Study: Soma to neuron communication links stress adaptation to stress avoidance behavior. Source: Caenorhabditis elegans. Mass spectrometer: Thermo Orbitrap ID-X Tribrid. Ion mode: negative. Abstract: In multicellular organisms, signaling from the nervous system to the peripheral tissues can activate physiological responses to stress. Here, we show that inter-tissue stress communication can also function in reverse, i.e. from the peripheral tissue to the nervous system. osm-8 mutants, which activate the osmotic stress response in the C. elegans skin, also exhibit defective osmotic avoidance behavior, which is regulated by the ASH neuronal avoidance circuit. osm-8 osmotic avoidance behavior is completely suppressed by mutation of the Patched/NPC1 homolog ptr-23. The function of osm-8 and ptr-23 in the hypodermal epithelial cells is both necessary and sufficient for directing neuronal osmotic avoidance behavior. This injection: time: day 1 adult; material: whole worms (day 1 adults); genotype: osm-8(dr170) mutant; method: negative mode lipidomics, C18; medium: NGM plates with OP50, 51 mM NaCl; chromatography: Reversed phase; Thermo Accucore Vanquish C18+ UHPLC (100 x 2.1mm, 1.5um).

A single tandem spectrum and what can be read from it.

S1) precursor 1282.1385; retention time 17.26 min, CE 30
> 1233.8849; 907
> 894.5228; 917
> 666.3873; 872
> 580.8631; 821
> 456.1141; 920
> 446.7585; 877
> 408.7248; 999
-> Ion formula probably C78H154ClN2O8-. Another ion of the same compound would help confirm this. Much of the strong signal is not assigned to this ion.
